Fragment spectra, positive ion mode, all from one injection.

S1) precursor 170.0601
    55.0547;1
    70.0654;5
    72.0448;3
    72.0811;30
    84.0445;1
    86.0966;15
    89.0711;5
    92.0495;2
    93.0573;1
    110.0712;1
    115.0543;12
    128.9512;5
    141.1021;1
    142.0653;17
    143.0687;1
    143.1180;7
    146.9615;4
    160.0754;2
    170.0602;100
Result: Composition C11H8NO+; not identified further. Retention 0.7 min.

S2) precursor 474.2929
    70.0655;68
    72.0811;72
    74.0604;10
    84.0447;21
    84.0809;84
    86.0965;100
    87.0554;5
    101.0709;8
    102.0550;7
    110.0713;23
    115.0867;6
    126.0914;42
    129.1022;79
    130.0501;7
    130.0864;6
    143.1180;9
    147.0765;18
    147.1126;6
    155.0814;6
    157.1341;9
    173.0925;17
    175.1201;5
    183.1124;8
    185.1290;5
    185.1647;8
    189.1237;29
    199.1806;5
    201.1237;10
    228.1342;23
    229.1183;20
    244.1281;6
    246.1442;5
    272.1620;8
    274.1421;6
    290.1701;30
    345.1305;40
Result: C21H40N5O7+; most likely C21H39N5O7 as [M+H]+. No structure assigned. This scan alone may not settle the call. Retention 0.7 min.
Assigned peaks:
- 70.0655 = C4H8N+
- 72.0811 = C4H10N+
- 74.0604 = C3H8NO+
- 84.0447 = C4H6NO+
- 84.0809 = C5H10N+
- 86.0965 = C5H12N+
- 87.0554 = C3H7N2O+
- 101.0709 = C4H9N2O+
- 102.0550 = C4H8NO2+
- 110.0713 = C5H8N3+
- 115.0867 = C5H11N2O+
- 126.0914 = C7H12NO+
- 130.0501 = C5H8NO3+
- 130.0864 = C6H12NO2+
- 143.1180 = C7H15N2O+
- 147.0765 = C5H11N2O3+
- 147.1126 = C6H15N2O2+
- 155.0814 = C7H11N2O2+
- 157.1341 = C8H17N2O+
- 173.0925 = C7H13N2O3+
- 183.1124 = C9H15N2O2+
- 185.1290 = C9H17N2O2+
- 185.1647 = C10H21N2O+
- 189.1237 = C8H17N2O3+
- 199.1806 = C11H23N2O+
- 201.1237 = C9H17N2O3+
- 228.1342 = C10H18N3O3+
- 229.1183 = C10H17N2O4+
- 246.1442 = C10H20N3O4+
- 290.1701 = C12H24N3O5+

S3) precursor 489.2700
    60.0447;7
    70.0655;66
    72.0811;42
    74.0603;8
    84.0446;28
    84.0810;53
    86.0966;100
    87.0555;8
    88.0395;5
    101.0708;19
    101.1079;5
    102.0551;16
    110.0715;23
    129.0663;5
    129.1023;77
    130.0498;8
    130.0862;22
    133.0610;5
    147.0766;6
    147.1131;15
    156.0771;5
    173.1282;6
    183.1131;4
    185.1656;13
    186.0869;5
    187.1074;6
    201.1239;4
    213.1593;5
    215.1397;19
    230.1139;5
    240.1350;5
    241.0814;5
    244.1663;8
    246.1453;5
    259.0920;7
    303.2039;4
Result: By mass alone: 156.0771 C6H10N3O2+, 147.1131 C6H15N2O2+, 147.0766 C5H11N2O3+, 130.0862 C6H12NO2+, 130.0498 C5H8NO3+, 110.0715 C5H8N3+, 102.0551 C4H8NO2+, 101.0708 C4H9N2O+, 87.0555 C3H7N2O+, 86.0966 C5H12N+, 84.0810 C5H10N+, 84.0446 C4H6NO+, 74.0603 C3H8NO+, 72.0811 C4H10N+, 70.0655 C4H8N+, 60.0447 C2H6NO+. No formula scored well. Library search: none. Retention 0.7 min.

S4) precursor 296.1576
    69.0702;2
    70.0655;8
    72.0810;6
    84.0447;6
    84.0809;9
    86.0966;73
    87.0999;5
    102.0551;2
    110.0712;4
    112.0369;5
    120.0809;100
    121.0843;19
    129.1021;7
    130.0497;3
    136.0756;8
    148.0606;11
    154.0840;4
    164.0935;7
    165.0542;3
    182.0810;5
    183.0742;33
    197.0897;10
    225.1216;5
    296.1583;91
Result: C12H23N3NaO4+; most likely C12H23N3O4 as [M+Na]+. No structure assigned. This scan alone may not settle the call. Retention 0.7 min.
Assigned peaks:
- 70.0655 = C4H8N+
- 72.0810 = C4H10N+
- 84.0447 = C4H6NO+
- 84.0809 = C5H10N+
- 86.0966 = C5H12N+
- 110.0712 = C5H8N3+
- 112.0369 = C3H7NNaO2+
- 120.0809 = C8H10N+
- 136.0756 = C8H10NO+
- 148.0606 = C5H10NO4+
- 154.0840 = C6H13NNaO2+
- 182.0810 = C9H12NO3+
- 183.0742 = C6H12N2NaO3+
- 197.0897 = C7H14N2NaO3+ loss of C5H9NO
- 225.1216 = C9H18N2NaO3+ loss of C3H5NO
- 296.1583 = precursor

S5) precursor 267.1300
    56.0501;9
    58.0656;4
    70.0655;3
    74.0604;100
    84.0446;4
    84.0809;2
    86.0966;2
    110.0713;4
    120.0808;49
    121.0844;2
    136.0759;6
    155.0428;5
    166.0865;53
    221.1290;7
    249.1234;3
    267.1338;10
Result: By mass alone: 74.0604 C3H8NO+, 56.0501 C3H6N+. No formula scored well. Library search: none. Retention 0.7 min.

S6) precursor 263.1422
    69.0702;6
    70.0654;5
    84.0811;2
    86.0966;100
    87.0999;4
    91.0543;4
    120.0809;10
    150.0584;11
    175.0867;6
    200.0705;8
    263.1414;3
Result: [M+H]+ of C11H22N2O3S; probably Leu-met, CSCCC(NC(=O)C(N)CC(C)C)C(=O)O or a near isomer. Retention 0.7 min.
Assigned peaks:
- 69.0702 = C5H9+
- 70.0654 = C4H8N+
- 86.0966 = C5H12N+
- 120.0809 = C8H10N+
- 150.0584 = C5H12NO2S+
- 263.1414 = precursor
Structure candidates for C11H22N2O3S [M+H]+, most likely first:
- Leu-met, CSCCC(NC(=O)C(N)CC(C)C)C(=O)O, p=19%
- H-Ile-Met-OH, CCC(C)C(N)C(=O)NC(CCSC)C(=O)O, p=10%
- other, p=71%

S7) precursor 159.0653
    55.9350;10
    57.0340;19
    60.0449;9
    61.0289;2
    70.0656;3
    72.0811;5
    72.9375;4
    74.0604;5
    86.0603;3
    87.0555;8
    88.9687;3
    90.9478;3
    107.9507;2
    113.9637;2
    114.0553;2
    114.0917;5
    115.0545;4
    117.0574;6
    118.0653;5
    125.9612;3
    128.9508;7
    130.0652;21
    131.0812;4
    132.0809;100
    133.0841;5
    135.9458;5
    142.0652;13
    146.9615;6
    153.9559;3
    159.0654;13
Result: Best ion formula, uncertain: C7H11O4+. This scan alone may not settle the call. Retention 0.7 min.

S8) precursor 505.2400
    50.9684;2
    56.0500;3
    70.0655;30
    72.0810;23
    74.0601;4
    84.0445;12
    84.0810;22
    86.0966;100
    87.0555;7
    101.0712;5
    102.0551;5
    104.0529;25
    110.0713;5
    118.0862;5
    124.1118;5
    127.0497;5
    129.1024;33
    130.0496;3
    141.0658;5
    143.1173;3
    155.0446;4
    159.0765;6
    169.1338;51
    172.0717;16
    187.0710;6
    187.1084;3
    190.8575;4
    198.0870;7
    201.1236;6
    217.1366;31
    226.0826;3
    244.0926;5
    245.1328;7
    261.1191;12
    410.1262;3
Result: By mass alone: 172.0717 C6H10N3O3+, 169.1338 C9H17N2O+, 159.0765 C6H11N2O3+, 141.0658 C6H9N2O2+, 102.0551 C4H8NO2+, 101.0712 C4H9N2O+, 87.0555 C3H7N2O+, 86.0966 C5H12N+, 84.0810 C5H10N+, 84.0445 C4H6NO+, 72.0810 C4H10N+, 70.0655 C4H8N+. No formula scored well. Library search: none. Retention 0.7 min.

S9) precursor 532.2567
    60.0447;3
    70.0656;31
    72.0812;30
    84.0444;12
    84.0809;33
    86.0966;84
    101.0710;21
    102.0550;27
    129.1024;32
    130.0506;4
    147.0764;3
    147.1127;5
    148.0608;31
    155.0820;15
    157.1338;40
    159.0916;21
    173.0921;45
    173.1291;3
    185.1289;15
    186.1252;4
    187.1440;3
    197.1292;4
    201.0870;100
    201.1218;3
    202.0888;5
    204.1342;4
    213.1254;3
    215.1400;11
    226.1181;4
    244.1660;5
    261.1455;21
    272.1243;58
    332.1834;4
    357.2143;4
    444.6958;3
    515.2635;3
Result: By mass alone: 173.0921 C7H13N2O3+, 159.0916 C10H11N2+, 157.1338 C8H17N2O+, 155.0820 C7H11N2O2+, 148.0608 C5H10NO4+, 147.1127 C6H15N2O2+, 102.0550 C4H8NO2+, 101.0710 C4H9N2O+, 86.0966 C5H12N+, 84.0809 C5H10N+, 84.0444 C4H6NO+, 72.0812 C4H10N+, 70.0656 C4H8N+. No formula scored well. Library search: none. Retention 0.7 min.

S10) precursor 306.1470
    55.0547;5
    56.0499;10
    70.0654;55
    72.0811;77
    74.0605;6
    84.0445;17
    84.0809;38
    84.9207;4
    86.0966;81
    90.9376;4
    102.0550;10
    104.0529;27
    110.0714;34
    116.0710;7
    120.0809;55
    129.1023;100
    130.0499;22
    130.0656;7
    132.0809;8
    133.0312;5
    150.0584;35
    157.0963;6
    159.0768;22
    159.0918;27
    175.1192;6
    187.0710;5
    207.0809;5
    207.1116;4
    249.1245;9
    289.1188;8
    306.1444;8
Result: Best ion formula, uncertain: C15H20N3O4+. Retention 0.7 min.
Assigned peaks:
- 55.0547 = C4H7+
- 56.0499 = C3H6N+
- 70.0654 = C4H8N+
- 72.0811 = C4H10N+
- 74.0605 = C3H8NO+
- 84.0445 = C4H6NO+
- 84.0809 = C5H10N+
- 86.0966 = C5H12N+
- 102.0550 = C4H8NO2+
- 110.0714 = C5H8N3+
- 116.0710 = C5H10NO2+
- 120.0809 = C8H10N+
- 130.0499 = C5H8NO3+
- 130.0656 = C9H8N+
- 132.0809 = C9H10N+
- 157.0963 = C7H13N2O2+
- 159.0768 = C6H11N2O3+
- 159.0918 = C10H11N2+
- 187.0710 = C7H11N2O4+
- 249.1245 = C13H17N2O3+ loss of C2H3NO
- 289.1188 = C15H17N2O4+ loss of NH3
- 306.1444 = precursor

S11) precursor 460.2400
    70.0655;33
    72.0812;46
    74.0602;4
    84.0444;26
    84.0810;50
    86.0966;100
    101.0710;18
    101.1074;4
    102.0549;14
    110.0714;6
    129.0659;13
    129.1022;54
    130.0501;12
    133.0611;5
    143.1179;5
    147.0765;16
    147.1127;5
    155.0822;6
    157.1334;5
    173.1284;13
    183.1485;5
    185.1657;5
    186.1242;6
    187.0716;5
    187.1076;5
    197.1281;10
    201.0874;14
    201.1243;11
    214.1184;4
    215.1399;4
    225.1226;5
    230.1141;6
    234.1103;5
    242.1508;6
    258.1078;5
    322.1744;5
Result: C19H34N5O8+; most likely C19H33N5O8 as [M+H]+. No structure assigned. Retention 0.7 min.
Assigned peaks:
- 70.0655 = C4H8N+
- 72.0812 = C4H10N+
- 74.0602 = C3H8NO+
- 84.0444 = C4H6NO+
- 84.0810 = C5H10N+
- 86.0966 = C5H12N+
- 101.0710 = C4H9N2O+
- 101.1074 = C5H13N2+
- 102.0549 = C4H8NO2+
- 110.0714 = C5H8N3+
- 129.0659 = C5H9N2O2+
- 130.0501 = C5H8NO3+
- 133.0611 = C4H9N2O3+
- 143.1179 = C7H15N2O+
- 147.0765 = C5H11N2O3+
- 147.1127 = C6H15N2O2+
- 155.0822 = C7H11N2O2+
- 157.1334 = C8H17N2O+
- 173.1284 = C8H17N2O2+
- 183.1485 = C10H19N2O+
- 185.1657 = C10H21N2O+
- 186.1242 = C8H16N3O2+
- 187.0716 = C7H11N2O4+
- 187.1076 = C8H15N2O3+
- 197.1281 = C10H17N2O2+
- 201.0874 = C8H13N2O4+
- 201.1243 = C9H17N2O3+
- 214.1184 = C9H16N3O3+
- 215.1399 = C10H19N2O3+
- 230.1141 = C9H16N3O4+
- 242.1508 = C11H20N3O3+
- 258.1078 = C10H16N3O5+

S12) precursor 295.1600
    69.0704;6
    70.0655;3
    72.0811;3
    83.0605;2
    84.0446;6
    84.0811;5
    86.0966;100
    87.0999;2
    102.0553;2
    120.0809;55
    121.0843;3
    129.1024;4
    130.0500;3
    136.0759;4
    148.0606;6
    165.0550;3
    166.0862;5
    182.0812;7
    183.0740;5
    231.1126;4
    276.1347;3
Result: By mass alone: 148.0606 C5H10NO4+, 120.0809 C8H10N+, 86.0966 C5H12N+, 84.0446 C4H6NO+, 69.0704 C5H9+. No formula scored well. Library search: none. Retention 0.8 min.

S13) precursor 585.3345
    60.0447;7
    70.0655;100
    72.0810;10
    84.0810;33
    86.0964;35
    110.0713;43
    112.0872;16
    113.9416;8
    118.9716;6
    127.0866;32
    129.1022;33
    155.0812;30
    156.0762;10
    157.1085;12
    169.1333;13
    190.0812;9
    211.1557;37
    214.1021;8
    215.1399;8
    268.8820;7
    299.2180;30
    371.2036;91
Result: C25H45N8O8+; most likely C25H44N8O8 as [M+H]+. No structure assigned. Retention 0.8 min.
Assigned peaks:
- 60.0447 = C2H6NO+
- 70.0655 = C4H8N+
- 72.0810 = C4H10N+
- 84.0810 = C5H10N+
- 86.0964 = C5H12N+
- 110.0713 = C5H8N3+
- 112.0872 = C5H10N3+
- 127.0866 = C6H11N2O+
- 155.0812 = C7H11N2O2+
- 156.0762 = C6H10N3O2+
- 157.1085 = C6H13N4O+
- 169.1333 = C9H17N2O+
- 211.1557 = C10H19N4O+
- 215.1399 = C10H19N2O3+
- 299.2180 = C13H27N6O2+
- 371.2036 = C15H27N6O5+

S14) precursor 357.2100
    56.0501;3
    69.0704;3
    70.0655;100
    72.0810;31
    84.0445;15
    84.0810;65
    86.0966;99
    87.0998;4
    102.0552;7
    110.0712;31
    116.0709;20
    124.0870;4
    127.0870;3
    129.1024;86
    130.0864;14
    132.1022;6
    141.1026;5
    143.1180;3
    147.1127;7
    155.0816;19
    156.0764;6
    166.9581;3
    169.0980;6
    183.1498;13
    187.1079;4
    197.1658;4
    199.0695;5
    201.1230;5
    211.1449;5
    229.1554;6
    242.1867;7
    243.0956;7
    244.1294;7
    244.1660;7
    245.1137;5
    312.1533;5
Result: By mass alone: 156.0764 C6H10N3O2+, 155.0816 C7H11N2O2+, 147.1127 C6H15N2O2+, 132.1022 C6H14NO2+, 130.0864 C6H12NO2+, 116.0709 C5H10NO2+, 110.0712 C5H8N3+, 102.0552 C4H8NO2+, 86.0966 C5H12N+, 84.0810 C5H10N+, 84.0445 C4H6NO+, 72.0810 C4H10N+, 70.0655 C4H8N+. No formula scored well. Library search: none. Retention 0.8 min.

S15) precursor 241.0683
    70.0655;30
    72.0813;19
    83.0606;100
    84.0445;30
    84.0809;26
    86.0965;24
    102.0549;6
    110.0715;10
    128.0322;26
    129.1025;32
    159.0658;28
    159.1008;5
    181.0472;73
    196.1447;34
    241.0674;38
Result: Mass differences fit C2H4O2 to 181.0472. By mass alone: 110.0715 C5H8N3+, 102.0549 C4H8NO2+, 84.0445 C4H6NO+, 83.0606 C4H7N2+, 70.0655 C4H8N+. No formula scored well. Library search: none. Retention 0.8 min.

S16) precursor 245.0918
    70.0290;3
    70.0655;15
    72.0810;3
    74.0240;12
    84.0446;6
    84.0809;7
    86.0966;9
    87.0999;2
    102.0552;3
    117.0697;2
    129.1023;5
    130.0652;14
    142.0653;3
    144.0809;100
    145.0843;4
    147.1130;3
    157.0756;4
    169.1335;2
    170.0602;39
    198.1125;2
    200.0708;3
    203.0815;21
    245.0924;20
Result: Best ion formula, uncertain: C13H13N2O3+. This scan alone may not settle the call. Retention 0.8 min.
Assigned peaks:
- 70.0655 = C4H8N+
- 74.0240 = C2H4NO2+
- 84.0446 = C4H6NO+
- 130.0652 = C9H8N+
- 144.0809 = C10H10N+
- 170.0602 = C11H8NO+ loss of C2H5NO2
- 203.0815 = C11H11N2O2+ loss of C2H2O
- 245.0924 = precursor
Structure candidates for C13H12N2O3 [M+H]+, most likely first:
- 2-[2-(1H-indol-3-yl)-4-oxoazetidin-1-yl]acetic acid, O=C(O)CN1C(=O)CC1c1c[nH]c2ccccc12, p=9%
- O=Cn1c2c(c3ccccc31)CC(C(=O)O)NC2, p=6%
- other, p=85%

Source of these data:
Organism or sample type: Mus musculus
Acquired on: Q Exactive
Study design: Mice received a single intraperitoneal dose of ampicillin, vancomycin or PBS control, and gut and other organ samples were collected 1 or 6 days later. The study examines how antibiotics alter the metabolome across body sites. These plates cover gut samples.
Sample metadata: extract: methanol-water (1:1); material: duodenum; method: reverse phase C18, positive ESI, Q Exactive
Title: ABX 3D Mouse Plates 1-16
